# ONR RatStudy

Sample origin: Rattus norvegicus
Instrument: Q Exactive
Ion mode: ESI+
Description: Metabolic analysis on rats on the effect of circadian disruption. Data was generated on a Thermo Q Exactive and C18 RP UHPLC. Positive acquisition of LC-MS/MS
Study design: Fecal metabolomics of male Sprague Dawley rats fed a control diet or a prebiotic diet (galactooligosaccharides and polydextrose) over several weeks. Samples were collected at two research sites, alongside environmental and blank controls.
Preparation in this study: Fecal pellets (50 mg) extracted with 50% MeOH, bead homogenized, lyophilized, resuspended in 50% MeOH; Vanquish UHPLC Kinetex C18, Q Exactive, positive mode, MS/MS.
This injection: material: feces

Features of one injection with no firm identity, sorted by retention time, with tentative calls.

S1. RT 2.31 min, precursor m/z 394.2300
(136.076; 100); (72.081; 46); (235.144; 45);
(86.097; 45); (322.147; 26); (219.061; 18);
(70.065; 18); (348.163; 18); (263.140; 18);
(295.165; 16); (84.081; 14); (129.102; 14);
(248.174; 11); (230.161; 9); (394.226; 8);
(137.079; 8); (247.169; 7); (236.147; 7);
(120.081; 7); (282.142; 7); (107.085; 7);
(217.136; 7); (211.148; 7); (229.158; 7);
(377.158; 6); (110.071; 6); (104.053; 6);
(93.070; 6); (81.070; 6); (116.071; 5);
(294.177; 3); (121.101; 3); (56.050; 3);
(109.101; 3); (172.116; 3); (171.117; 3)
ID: Best ion formula, uncertain: C20H32N3O5+. This scan alone may not settle the call. Estimated probability 0.67.
Peak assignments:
  295.165 C15H23N2O4+ (loss of C5H9NO)
  263.140 C14H19N2O3+
  247.169 C16H23O2+
  235.144 C13H19N2O2+
  229.158 C16H21O+
  211.148 C16H19+
  136.076 C8H10NO+
  129.102 C6H13N2O+
  120.081 C8H10N+
  116.071 C5H10NO2+
  110.071 C5H8N3+
  107.085 C8H11+
  93.070 C7H9+
  86.097 C5H12N+
  84.081 C5H10N+
  81.070 C6H9+
  72.081 C4H10N+
  70.065 C4H8N+

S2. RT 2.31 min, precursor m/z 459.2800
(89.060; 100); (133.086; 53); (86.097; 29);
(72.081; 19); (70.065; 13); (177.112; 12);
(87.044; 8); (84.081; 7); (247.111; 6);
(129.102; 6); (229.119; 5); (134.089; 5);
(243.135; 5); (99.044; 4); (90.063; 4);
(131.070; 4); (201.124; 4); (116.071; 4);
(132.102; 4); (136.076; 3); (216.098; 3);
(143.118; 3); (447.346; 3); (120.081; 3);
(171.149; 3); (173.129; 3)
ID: Low-mass fragments fit 89.060 C4H9O2+, 87.044 C4H7O2+, 86.097 C5H12N+, 84.081 C5H10N+, 72.081 C4H10N+, 70.065 C4H8N+. No formula scored well. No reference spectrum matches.

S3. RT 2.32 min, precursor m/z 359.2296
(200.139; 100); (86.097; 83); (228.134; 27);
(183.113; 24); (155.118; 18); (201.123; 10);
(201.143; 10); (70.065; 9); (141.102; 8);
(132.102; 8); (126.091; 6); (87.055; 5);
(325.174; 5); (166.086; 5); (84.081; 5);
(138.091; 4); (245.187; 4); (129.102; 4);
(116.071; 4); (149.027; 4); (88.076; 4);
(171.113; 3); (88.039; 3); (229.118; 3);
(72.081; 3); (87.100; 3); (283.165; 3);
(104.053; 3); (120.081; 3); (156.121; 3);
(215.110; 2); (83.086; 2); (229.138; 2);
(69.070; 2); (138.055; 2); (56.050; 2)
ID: Tentatively Asn-Leu-Ile, CCC(C)C(NC(=O)C(CC(C)C)NC(=O)C(N)CC(N)=O)C(=O)O or a related isomer (C16H30N4O5, [M+H]+). Class: Polypeptides. Estimated probability 0.52.
Peak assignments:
  245.187 C12H25N2O3+
  228.134 C10H18N3O3+
  201.123 C9H17N2O3+
  200.139 C9H18N3O2+
  183.113 C9H15N2O2+
  166.086 C9H12NO2+
  155.118 C8H15N2O+
  141.102 C7H13N2O+
  138.091 C8H12NO+
  132.102 C6H14NO2+
  129.102 C6H13N2O+
  126.091 C7H12NO+
  87.055 C3H7N2O+
  86.097 C5H12N+
  84.081 C5H10N+
  70.065 C4H8N+

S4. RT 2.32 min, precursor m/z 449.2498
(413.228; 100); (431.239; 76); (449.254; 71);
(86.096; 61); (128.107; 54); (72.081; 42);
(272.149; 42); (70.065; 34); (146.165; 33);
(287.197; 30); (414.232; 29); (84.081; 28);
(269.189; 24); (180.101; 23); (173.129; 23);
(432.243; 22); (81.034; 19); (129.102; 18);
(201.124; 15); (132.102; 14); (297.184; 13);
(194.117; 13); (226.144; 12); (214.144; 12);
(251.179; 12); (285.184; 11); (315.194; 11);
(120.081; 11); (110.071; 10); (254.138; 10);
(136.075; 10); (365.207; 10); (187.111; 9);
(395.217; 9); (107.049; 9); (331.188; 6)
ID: Neutral losses: H2O to 431.239, 2 H2O to 413.228, C6H10O5 to 287.197, C6H12O6 to 269.189. Low-mass fragments fit 146.165 C7H20N3+, 120.081 C8H10N+, 86.096 C5H12N+, 84.081 C5H10N+, 72.081 C4H10N+, 70.065 C4H8N+. Tentative formulas, best first: C21H33N6O5+, score 0.17. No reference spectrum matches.

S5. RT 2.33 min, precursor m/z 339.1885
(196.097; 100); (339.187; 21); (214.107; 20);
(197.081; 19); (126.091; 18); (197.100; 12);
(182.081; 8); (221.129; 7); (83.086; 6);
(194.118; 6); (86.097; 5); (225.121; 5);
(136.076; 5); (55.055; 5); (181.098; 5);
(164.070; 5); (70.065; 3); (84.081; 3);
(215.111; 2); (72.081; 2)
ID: Best ion formula, uncertain: C17H27N2O5+. This scan alone may not settle the call. Estimated probability 0.59.
Peak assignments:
  221.129 C12H17N2O2+
  214.107 C10H16NO4+
  197.081 C10H13O4+
  196.097 C10H14NO3+
  194.118 C11H16NO2+
  182.081 C9H12NO3+
  181.098 C9H13N2O2+
  164.070 C9H10NO2+
  136.076 C8H10NO+
  126.091 C7H12NO+
  86.097 C5H12N+
  83.086 C6H11+
  55.055 C4H7+

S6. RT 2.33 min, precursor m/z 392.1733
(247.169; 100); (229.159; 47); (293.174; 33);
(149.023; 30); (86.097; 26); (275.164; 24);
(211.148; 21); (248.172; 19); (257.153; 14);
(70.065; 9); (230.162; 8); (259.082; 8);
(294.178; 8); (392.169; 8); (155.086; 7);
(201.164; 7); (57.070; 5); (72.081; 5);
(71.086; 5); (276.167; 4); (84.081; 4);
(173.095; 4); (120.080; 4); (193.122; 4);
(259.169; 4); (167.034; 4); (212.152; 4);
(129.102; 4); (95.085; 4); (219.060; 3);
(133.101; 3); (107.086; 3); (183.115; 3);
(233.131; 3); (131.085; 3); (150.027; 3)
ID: Low-mass fragments fit 155.086 C12H11+, 86.097 C5H12N+, 70.065 C4H8N+, 57.070 C4H9+. No formula scored well. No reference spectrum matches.

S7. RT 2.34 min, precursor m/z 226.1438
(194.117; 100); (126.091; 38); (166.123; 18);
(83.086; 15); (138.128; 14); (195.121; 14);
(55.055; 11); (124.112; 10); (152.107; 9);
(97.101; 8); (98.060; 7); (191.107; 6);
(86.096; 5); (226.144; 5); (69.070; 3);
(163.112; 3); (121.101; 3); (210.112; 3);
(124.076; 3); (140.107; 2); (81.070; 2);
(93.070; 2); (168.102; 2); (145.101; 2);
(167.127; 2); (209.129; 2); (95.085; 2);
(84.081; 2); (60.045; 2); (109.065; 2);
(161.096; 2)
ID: Ion C12H20NO3+, likely [M+H]+ of C12H19NO3; structure open. Estimated probability 0.87.
Peak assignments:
  226.144 C12H20NO3+ (precursor)
  194.117 C11H16NO2+ (loss of CH4O)
  191.107 C12H15O2+ (loss of H2O + NH3)
  166.123 C10H16NO+ (loss of C2H4O2)
  152.107 C9H14NO+ (loss of C3H6O2)
  138.128 C9H16N+ (loss of C3H4O3)
  126.091 C7H12NO+
  124.112 C8H14N+
  98.060 C5H8NO+
  97.101 C7H13+
  86.096 C5H12N+
  83.086 C6H11+
  55.055 C4H7+

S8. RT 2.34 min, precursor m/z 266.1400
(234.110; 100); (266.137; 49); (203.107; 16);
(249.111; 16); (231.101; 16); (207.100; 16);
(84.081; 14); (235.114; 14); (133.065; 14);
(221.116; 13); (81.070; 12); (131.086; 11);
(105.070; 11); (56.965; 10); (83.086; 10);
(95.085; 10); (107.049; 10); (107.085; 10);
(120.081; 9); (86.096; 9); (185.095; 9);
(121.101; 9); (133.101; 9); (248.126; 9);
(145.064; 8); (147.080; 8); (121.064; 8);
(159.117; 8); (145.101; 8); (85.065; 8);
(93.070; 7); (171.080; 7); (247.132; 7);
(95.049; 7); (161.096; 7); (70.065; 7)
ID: Best ion formula, uncertain: C14H20NO4+. The call may need more than this one scan. Estimated probability 0.77.
Peak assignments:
  266.137 C14H20NO4+ (precursor)
  249.111 C14H17O4+ (loss of NH3)
  248.126 C14H18NO3+ (loss of H2O)
  231.101 C14H15O3+ (loss of H2O + NH3)
  221.116 C13H17O3+ (loss of CH3NO)
  207.100 C12H15O3+ (loss of C2H5NO)
  203.107 C13H15O2+ (loss of CH5NO2)
  185.095 C13H13O+ (loss of CH7NO3)
  171.080 C12H11O+ (loss of C2H9NO3)
  161.096 C11H13O+
  159.117 C12H15+
  147.080 C10H11O+
  145.101 C11H13+
  145.064 C10H9O+
  133.101 C10H13+
  133.065 C9H9O+
  131.086 C10H11+
  121.101 C9H13+
  121.064 C8H9O+
  120.081 C8H10N+
  107.085 C8H11+
  107.049 C7H7O+
  105.070 C8H9+
  95.085 C7H11+
  95.049 C6H7O+
  93.070 C7H9+
  86.096 C5H12N+
  85.065 C5H9O+
  84.081 C5H10N+
  83.086 C6H11+
  81.070 C6H9+
  70.065 C4H8N+

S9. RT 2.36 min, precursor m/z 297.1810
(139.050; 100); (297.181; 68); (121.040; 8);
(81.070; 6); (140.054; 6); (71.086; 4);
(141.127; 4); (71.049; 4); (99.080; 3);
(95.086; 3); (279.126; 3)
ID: Tentative formulas, best first: C15H25N2O4+, score 0.82. Top candidate: [M+H]+ of C15H24N2O4. Under C15H25N2O4+: peaks explained: 139.050 C6H7N2O2+, 121.040 C6H5N2O+, 81.070 C6H9+, 71.086 C5H11+. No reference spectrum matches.

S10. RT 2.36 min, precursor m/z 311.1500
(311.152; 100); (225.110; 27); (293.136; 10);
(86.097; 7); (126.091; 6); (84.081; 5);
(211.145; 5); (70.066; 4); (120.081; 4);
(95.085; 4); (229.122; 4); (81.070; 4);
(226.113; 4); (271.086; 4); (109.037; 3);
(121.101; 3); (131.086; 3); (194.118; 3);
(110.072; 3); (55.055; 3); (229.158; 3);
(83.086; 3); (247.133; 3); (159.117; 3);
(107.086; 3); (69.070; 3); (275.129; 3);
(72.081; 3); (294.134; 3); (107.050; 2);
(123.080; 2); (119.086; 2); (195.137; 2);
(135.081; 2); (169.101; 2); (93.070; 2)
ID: Neutral losses: 2 H2O to 275.129, CH2O2 + H2O to 247.133, C6H12O6 to 131.086. Low-mass fragments fit 169.101 C13H13+, 159.117 C12H15+, 131.086 C10H11+, 121.101 C9H13+, 120.081 C8H10N+, 119.086 C9H11+, 107.086 C8H11+, 95.085 C7H11+, 93.070 C7H9+, 86.097 C5H12N+, 84.081 C5H10N+, 83.086 C6H11+, 81.070 C6H9+, 72.081 C4H10N+, 70.066 C4H8N+, 69.070 C5H9+, 55.055 C4H7+. No formula scored well. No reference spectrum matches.

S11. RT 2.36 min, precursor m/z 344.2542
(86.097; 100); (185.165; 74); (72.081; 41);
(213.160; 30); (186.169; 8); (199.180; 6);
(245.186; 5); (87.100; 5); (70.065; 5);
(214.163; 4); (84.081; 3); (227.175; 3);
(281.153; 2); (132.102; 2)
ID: Tentatively Val-Leu-Ile, CCC(C)C(NC(=O)C(CC(C)C)NC(=O)C(N)C(C)C)C(=O)O or a related isomer (C17H33N3O4, [M+H]+). Estimated probability 0.52.
Ranked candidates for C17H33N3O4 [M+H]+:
  Val-Ile-Ile, CCC(C)C(NC(=O)C(NC(=O)C(N)C(C)C)C(C)CC)C(=O)O 0.06
  Val-Ile-Leu, CCC(C)C(NC(=O)C(N)C(C)C)C(=O)NC(CC(C)C)C(=O)O 0.04
  Val-Leu-Ile, CCC(C)C(NC(=O)C(CC(C)C)NC(=O)C(N)C(C)C)C(=O)O 0.03
  something else 0.87
Peak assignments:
  245.186 C12H25N2O3+ (loss of C5H9NO)
  213.160 C11H21N2O2+
  199.180 C11H23N2O+
  185.165 C10H21N2O+
  86.097 C5H12N+
  72.081 C4H10N+
  70.065 C4H8N+

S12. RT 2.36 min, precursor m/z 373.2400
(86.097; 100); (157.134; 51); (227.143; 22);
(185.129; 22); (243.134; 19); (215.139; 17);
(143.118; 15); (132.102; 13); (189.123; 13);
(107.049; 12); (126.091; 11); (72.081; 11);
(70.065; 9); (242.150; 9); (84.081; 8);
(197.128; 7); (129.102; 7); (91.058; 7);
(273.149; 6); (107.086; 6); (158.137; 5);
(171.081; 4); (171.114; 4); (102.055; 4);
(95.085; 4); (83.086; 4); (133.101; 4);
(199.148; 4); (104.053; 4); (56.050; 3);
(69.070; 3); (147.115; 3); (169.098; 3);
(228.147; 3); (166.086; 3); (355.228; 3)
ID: Low-mass fragments fit 107.086 C8H11+, 86.097 C5H12N+, 84.081 C5H10N+, 72.081 C4H10N+, 70.065 C4H8N+. No formula scored well. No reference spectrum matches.

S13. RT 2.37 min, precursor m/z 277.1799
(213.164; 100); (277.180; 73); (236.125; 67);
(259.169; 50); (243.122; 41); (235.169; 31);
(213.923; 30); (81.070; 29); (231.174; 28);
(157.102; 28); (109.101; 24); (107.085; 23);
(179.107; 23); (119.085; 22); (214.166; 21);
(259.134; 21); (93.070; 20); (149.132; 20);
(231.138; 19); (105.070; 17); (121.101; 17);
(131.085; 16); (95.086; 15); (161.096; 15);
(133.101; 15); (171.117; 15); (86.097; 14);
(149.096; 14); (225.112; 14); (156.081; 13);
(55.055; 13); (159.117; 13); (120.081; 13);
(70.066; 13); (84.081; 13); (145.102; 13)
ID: Neutral losses: H2O to 259.169, C2H2O to 235.169, CH2O2 to 231.174, CH2O2 + H2O to 213.164. Low-mass fragments fit 171.117 C13H15+, 159.117 C12H15+, 157.102 C12H13+, 149.132 C11H17+, 145.102 C11H13+, 133.101 C10H13+, 131.085 C10H11+, 121.101 C9H13+, 119.085 C9H11+, 109.101 C8H13+, 107.085 C8H11+, 105.070 C8H9+, 95.086 C7H11+, 93.070 C7H9+, 86.097 C5H12N+, 84.081 C5H10N+, 81.070 C6H9+, 70.066 C4H8N+, 55.055 C4H7+. No formula scored well. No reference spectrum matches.

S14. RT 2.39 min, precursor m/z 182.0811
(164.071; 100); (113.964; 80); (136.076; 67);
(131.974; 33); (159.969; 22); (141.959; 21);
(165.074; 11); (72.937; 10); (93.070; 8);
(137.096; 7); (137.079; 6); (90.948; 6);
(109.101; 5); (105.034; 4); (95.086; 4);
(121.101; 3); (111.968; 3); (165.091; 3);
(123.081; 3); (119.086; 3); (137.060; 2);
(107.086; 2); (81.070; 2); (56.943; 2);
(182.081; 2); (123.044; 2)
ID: Ion C9H12NO3+, likely [M+H]+ of C9H11NO3; structure open. Much of the strong signal is not assigned to this ion.

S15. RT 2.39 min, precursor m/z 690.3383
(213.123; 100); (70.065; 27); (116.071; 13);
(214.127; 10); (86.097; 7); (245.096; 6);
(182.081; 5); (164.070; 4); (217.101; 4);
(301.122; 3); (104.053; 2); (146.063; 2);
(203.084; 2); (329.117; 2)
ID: Best ion formula, uncertain: C30H52N5O11S+. This scan alone may not settle the call. Estimated probability 0.89.
Peak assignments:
  213.123 C10H17N2O3+
  182.081 C9H12NO3+
  116.071 C5H10NO2+
  86.097 C5H12N+
  70.065 C4H8N+
